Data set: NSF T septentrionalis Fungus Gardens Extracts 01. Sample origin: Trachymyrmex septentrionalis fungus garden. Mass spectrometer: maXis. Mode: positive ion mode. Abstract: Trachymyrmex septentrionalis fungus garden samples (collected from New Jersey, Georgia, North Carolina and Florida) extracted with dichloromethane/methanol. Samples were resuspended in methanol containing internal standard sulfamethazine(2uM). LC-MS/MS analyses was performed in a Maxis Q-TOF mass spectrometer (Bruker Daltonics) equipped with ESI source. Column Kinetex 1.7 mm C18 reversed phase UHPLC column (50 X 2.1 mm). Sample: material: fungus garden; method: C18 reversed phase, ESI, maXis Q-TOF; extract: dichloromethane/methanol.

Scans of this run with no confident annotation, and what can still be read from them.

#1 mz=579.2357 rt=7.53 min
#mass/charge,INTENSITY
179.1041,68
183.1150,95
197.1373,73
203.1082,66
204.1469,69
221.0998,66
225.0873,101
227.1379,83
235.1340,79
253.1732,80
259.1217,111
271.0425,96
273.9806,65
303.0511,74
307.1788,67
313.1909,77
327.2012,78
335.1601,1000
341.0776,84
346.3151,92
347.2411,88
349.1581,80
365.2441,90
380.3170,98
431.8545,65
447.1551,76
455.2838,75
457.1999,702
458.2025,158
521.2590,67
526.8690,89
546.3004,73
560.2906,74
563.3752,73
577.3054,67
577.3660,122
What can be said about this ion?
Ion formula probably C34H36NaO7+. This scan alone may not settle the call. (p = 0.79).
Chance of each structure for C34H36O7 [M+Na]+: Ingenol 3,20-dibenzoate, CC1=CC23C(=O)C(C=C(COC(=O)c4ccccc4)C(O)C2(O)C1OC(=O)c1ccccc1)C1C(CC3C)C1(C)C: 0.28 | not listed: 0.72

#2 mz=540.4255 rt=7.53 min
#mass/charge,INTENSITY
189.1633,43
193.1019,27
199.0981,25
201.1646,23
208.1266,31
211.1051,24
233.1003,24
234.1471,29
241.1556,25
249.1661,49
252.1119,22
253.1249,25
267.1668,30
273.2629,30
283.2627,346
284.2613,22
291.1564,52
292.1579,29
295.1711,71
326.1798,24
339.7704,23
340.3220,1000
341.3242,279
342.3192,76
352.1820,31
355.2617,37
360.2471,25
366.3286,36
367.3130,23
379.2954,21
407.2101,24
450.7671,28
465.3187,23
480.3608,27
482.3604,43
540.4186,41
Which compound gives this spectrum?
Ion formula probably C31H58NO6+. (p = 0.82)

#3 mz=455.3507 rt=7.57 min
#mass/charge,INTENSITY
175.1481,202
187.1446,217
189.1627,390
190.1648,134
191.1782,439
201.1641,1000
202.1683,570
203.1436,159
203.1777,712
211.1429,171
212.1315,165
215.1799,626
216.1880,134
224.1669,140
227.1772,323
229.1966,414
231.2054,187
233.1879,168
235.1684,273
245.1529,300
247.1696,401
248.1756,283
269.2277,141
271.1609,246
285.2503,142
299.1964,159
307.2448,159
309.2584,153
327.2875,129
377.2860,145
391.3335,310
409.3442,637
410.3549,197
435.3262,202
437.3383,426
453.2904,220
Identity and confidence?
Composition C30H47O3+; not identified further.
